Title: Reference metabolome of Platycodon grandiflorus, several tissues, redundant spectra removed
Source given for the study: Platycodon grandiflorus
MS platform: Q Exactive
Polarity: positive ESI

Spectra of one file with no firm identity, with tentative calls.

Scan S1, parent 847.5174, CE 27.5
61.029: 4 = C2H5O2+
67.055: 5 = C5H7+
69.034: 2 = C4H5O+
69.071: 2 = C5H9+
73.029: 4 = C3H5O2+
79.055: 3 = C6H7+
81.034: 1 = C5H5O+
81.071: 5 = C6H9+
85.029: 5 = C4H5O2+
91.040: 3 = C3H7O3+
91.055: 2 = C7H7+
93.070: 4 = C7H9+
95.086: 3 = C7H11+
97.029: 4 = C5H5O2+
101.024: 2 = C4H5O3+
105.070: 2 = C8H9+
107.086: 2 = C8H11+
109.029: 1 = C6H5O2+
109.101: 2 = C8H13+
119.086: 1 = C9H11+
121.102: 2 = C9H13+
127.040: 1 = C6H7O3+
133.102: 1 = C10H13+
243.084: 3 = C9H16NaO6+
351.216: 3 = C18H32NaO5+
519.293: 5 = C27H44NaO8+
569.294: 6 = C27H46NaO11+
847.517: 100 = C45H76NaO13+ precursor
C45H76NaO13+; most likely C45H76O13 as [M+Na]+. No structure assigned. Confidence 0.76.

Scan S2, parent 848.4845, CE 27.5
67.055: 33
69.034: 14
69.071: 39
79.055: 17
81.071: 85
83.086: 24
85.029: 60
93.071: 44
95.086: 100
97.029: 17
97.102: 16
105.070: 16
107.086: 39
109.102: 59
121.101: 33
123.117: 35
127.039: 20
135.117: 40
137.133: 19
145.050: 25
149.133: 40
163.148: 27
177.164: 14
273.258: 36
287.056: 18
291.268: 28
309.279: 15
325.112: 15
Small ions: 149.133 C11H17+, 137.133 C10H17+, 135.117 C10H15+, 127.039 C6H7O3+, 123.117 C9H15+, 121.101 C9H13+, 109.102 C8H13+, 107.086 C8H11+, 105.070 C8H9+, 97.102 C7H13+, 97.029 C5H5O2+, 95.086 C7H11+, 93.071 C7H9+, 85.029 C4H5O2+, 81.071 C6H9+, 69.034 C4H5O+.

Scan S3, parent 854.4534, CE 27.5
67.055: 5 = C5H7+
69.023: 6
69.034: 26 = C4H5O+
71.014: 4
71.050: 7 = C4H7O+
73.029: 8 = C3H5O2+
81.034: 3
83.050: 50 = C5H7O+
85.029: 100 = C4H5O2+
95.050: 5 = C6H7O+
95.086: 7 = C7H11+
97.029: 37 = C5H5O2+
99.045: 9 = C5H7O2+
111.044: 43 = C6H7O2+
113.060: 4
115.039: 13 = C5H7O3+
117.055: 4
127.039: 8 = C6H7O3+
129.055: 25 = C6H9O3+
171.065: 85 = C8H11O4+
172.069: 2
175.060: 7 = C7H11O5+
189.076: 60 = C8H13O5+
203.143: 8 = C14H19O+
225.076: 6 = C11H13O5+
243.087: 8 = C11H15O6+
261.097: 13 = C11H17O7+
499.304: 3
C43H68NO16+; most likely C43H64O16 as [M+NH4]+. No structure assigned. Confidence 0.77.

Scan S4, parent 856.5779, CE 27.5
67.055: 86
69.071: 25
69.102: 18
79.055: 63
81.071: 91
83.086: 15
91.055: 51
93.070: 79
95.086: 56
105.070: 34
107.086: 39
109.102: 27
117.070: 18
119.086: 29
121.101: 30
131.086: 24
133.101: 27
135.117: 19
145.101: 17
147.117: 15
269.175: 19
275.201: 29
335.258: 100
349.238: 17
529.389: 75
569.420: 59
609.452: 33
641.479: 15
Small ions: 147.117 C11H15+, 145.101 C11H13+, 135.117 C10H15+, 133.101 C10H13+, 131.086 C10H11+, 121.101 C9H13+, 119.086 C9H11+, 117.070 C9H9+, 109.102 C8H13+, 107.086 C8H11+, 105.070 C8H9+, 95.086 C7H11+, 93.070 C7H9+, 91.055 C7H7+, 83.086 C6H11+, 81.071 C6H9+, 79.055 C6H7+.

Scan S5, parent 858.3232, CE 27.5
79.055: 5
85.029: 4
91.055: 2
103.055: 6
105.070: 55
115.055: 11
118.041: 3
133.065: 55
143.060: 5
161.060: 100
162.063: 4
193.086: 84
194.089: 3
Small ions: 115.055 C9H7+, 105.070 C8H9+, 103.055 C8H7+, 79.055 C6H7+.

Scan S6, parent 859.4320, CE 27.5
69.042: 7
81.070: 7 = C6H9+
85.029: 16 = C4H5O2+
93.071: 7 = C7H9+
95.086: 20 = C7H11+
105.070: 13 = C8H9+
107.086: 12 = C8H11+
109.102: 7 = C8H13+
119.086: 19 = C9H11+
121.102: 6 = C9H13+
131.086: 12 = C10H11+
133.101: 10 = C10H13+
143.085: 6 = C11H11+
145.101: 18 = C11H13+
157.101: 6 = C12H13+
159.117: 9 = C12H15+
185.132: 6
187.148: 29 = C14H19+
201.164: 7 = C15H21+
203.143: 23 = C14H19O+
287.055: 8 = C15H11O6+
435.290: 7 = C29H39O3+
453.301: 7 = C29H41O4+
455.316: 27 = C29H43O4+
469.295: 29 = C29H41O5+
499.306: 25 = C30H43O6+
517.316: 100 = C30H45O7+
518.319: 8
[M+H]+ of C42H66O18; a weak lead is CC1(C)CCC2(C(=O)OC3OC(CO)C(O)C(O)C3O)CCC3(C)C(=CCC4C5(C)CC(O)C(OC6OC(CO)C(O)C(O)C6O)C(CO)(C(=O)O)C5CCC43C)C2C1O or something close to it. Confidence 0.51.

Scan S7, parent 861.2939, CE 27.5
69.895: 5
105.071: 3
137.060: 3
161.060: 2
175.037: 100 = C8H8NaO3+
203.032: 3
204.041: 2
205.047: 3
439.134: 8 = C31H19O3+
440.147: 2
441.154: 3
453.152: 13 = C23H26NaO8+
467.168: 3
483.166: 6 = C26H27O9+
485.178: 3
605.200: 3
635.207: 2
636.218: 10 = C32H37NaO12+•
637.225: 10
831.281: 4
861.294: 96 = C43H50NaO17+ precursor
Ion formula probably C43H50NaO17+. Confidence 0.66.

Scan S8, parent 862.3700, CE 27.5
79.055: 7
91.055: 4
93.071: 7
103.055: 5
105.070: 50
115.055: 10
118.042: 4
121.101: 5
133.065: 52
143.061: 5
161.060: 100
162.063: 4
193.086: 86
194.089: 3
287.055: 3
Small ions: 121.101 C9H13+, 115.055 C9H7+, 105.070 C8H9+, 103.055 C8H7+, 93.071 C7H9+, 79.055 C6H7+.

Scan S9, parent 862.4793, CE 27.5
71.050: 67 = C4H7O+
81.071: 22 = C6H9+
85.029: 100 = C4H5O2+
93.071: 24 = C7H9+
95.086: 22 = C7H11+
105.070: 58 = C8H9+
119.086: 30 = C9H11+
129.055: 24 = C6H9O3+
131.086: 38 = C10H11+
143.086: 30 = C11H11+
145.101: 58 = C11H13+
157.101: 32 = C12H13+
159.117: 32 = C12H15+
161.060: 39 = C10H9O2+
173.133: 38 = C13H17+
185.133: 49 = C14H17+
187.148: 32 = C14H19+
189.127: 30 = C13H17O+
193.086: 31 = C11H13O3+
199.148: 29 = C15H19+
203.143: 39 = C14H19O+
435.289: 22
453.301: 25 = C29H41O4+
465.299: 26
471.311: 35 = C29H43O5+
483.310: 28
501.321: 40 = C30H45O6+
519.332: 39 = C30H47O7+
Ion formula probably C42H72NO17+. Confidence 0.65.

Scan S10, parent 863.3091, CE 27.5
81.071: 1
137.060: 1 = C8H9O2+
167.071: 1 = C9H11O3+
175.037: 26 = C8H8NaO3+
176.043: 1
177.054: 1
189.053: 2 = C9H10NaO3+
204.039: 1
205.047: 32 = C9H10NaO4+
206.052: 1
232.073: 1
287.056: 1
409.126: 1
438.129: 1
439.137: 3 = C22H24NaO8+
440.145: 2
453.150: 2 = C32H21O3+
455.168: 4 = C23H28NaO8+
485.186: 1
635.210: 1
638.234: 2
666.225: 1
833.291: 1
863.309: 100 = C43H52NaO17+ precursor
Ion formula probably C43H52NaO17+. Confidence 0.66.
Possible structures for C43H52O17 [M+Na]+ (probability): COc1cc(C(O)C(CO)Oc2c(OC)cc(C(O)C(CO)Oc3c(OC)cc(C4OCC5C(c6cc(OC)c(O)c(OC)c6)OCC45)cc3OC)cc2OC)ccc1O, p=0.30; 5'-Methoxyhedyotisol A, COc1cc(C(O)C(CO)Oc2c(OC)cc(C3OCC4C(c5cc(OC)c(OC(CO)C(O)c6cc(OC)c(O)c(OC)c6)c(OC)c5)OCC34)cc2OC)ccc1O, p=0.23; COc1ccc(C(O)C(CO)Oc2c(OC)cc(C3OCC4C(c5cc(OC)c(OC(CO)C(O)c6cc(OC)c(O)c(OC)c6)c(OC)c5)OCC34)cc2OC)cc1O, p=0.04; something else, p=0.43

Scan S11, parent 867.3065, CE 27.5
65.039: 8 = C5H5+
91.055: 7 = C7H7+
103.055: 6 = C8H7+
107.050: 7 = C7H7O+
115.054: 5 = C9H7+
117.070: 7 = C9H9+
123.044: 5 = C7H7O2+
131.049: 6 = C9H7O+
137.060: 8 = C8H9O2+
145.065: 10 = C10H9O+
148.052: 5
153.055: 6 = C8H9O3+
163.075: 5 = C10H11O2+
165.055: 9 = C9H9O3+
167.070: 49 = C9H11O3+
171.065: 5 = C8H11O4+
173.060: 15 = C11H9O2+
181.050: 100 = C9H9O4+
191.070: 11 = C11H11O3+
207.065: 5 = C11H11O4+
225.076: 12 = C11H13O5+
233.081: 7 = C13H13O4+
235.096: 6 = C13H15O4+
385.128: 21 = C21H21O7+
416.147: 7
417.154: 10 = C22H25O8+
641.223: 41 = C33H37O13+
642.225: 5
C44H51O18+; most likely C44H50O18 as [M+H]+. No structure assigned. Confidence 0.82.
Possible structures for C44H50O18 [M+H]+ (probability): COc1cc(C(=O)C(CO)Oc2c(OC)cc(C3OCC4C(c5cc(OC)c(OC(CO)C(=O)c6cc(OC)c(O)c(OC)c6)c(OC)c5)OCC34)cc2OC)cc(OC)c1O (in silico), p=0.13; something else, p=0.87

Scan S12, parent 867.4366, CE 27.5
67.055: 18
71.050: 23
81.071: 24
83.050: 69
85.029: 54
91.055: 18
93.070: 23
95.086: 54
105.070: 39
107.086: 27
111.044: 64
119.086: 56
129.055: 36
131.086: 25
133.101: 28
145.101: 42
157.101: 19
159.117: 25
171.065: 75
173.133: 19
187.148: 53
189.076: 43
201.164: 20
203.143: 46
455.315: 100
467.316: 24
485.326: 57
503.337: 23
Small ions: 173.133 C13H17+, 159.117 C12H15+, 157.101 C12H13+, 145.101 C11H13+, 133.101 C10H13+, 131.086 C10H11+, 129.055 C6H9O3+, 119.086 C9H11+, 111.044 C6H7O2+, 107.086 C8H11+, 105.070 C8H9+, 95.086 C7H11+, 93.070 C7H9+, 91.055 C7H7+, 85.029 C4H5O2+, 83.050 C5H7O+, 81.071 C6H9+. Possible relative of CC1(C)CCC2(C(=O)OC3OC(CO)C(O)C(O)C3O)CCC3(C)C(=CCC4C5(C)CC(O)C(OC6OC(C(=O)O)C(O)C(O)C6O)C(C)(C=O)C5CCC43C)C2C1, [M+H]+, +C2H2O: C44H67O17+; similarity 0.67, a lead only.

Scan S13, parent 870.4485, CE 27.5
67.055: 5 = C5H7+
69.034: 21 = C4H5O+
71.050: 9 = C4H7O+
73.029: 7 = C3H5O2+
83.050: 49 = C5H7O+
85.029: 100 = C4H5O2+
95.086: 16 = C7H11+
97.029: 32 = C5H5O2+
99.045: 7 = C5H7O2+
105.071: 5 = C8H9+
111.044: 53 = C6H7O2+
113.060: 5 = C6H9O2+
115.039: 9 = C5H7O3+
117.055: 4 = C5H9O3+
127.039: 7 = C6H7O3+
129.055: 27 = C6H9O3+
171.065: 85 = C8H11O4+
189.076: 71 = C8H13O5+
203.143: 18 = C14H19O+
225.076: 7 = C11H13O5+
243.087: 7 = C11H15O6+
261.097: 12 = C11H17O7+
409.311: 5 = C28H41O2+
423.290: 9 = C28H39O3+
453.300: 10 = C29H41O4+
471.311: 12 = C29H43O5+
497.290: 5 = C30H41O6+
515.300: 29 = C30H43O7+
Ion formula probably C43H68NO17+. Confidence 0.63.

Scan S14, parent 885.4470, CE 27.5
71.050: 42 = C4H7O+
81.071: 10 = C6H9+
83.050: 50 = C5H7O+
85.029: 24 = C4H5O2+
93.070: 10 = C7H9+
95.086: 20 = C7H11+
105.070: 16 = C8H9+
107.086: 15 = C8H11+
111.044: 90 = C6H7O2+
113.060: 18 = C6H9O2+
117.055: 12 = C5H9O3+
119.086: 22 = C9H11+
129.055: 66 = C6H9O3+
131.086: 16 = C10H11+
133.101: 11 = C10H13+
145.101: 25 = C11H13+
159.117: 10 = C12H15+
171.065: 40 = C8H11O4+
173.133: 11 = C13H17+
185.133: 10 = C14H17+
187.148: 41 = C14H19+
189.076: 100 = C8H13O5+
199.148: 10 = C15H19+
203.143: 32 = C14H19O+
455.316: 28 = C29H43O4+
469.295: 35 = C29H41O5+
499.306: 24 = C30H43O6+
517.316: 100 = C30H45O7+
Ion formula probably C44H69O18+. Confidence 0.59.

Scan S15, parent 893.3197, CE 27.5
137.060: 2
167.071: 1
176.045: 1
177.055: 1
181.050: 1
204.040: 1
205.047: 55 = C9H10NaO4+
206.052: 2
439.139: 2
453.154: 2
455.169: 2
666.229: 1
667.239: 1
668.243: 2
893.320: 100 = C44H54NaO18+ precursor
Ion formula probably C44H54NaO18+. Confidence 0.67.
Possible structures for C44H54O18 [M+Na]+ (probability): COc1cc(C(O)C(CO)Oc2c(OC)cc(C3OCC4C(c5cc(OC)c(OC(CO)C(O)c6cc(OC)c(O)c(OC)c6)c(OC)c5)OCC34)cc2OC)cc(OC)c1O (in silico), p=0.14; something else, p=0.86
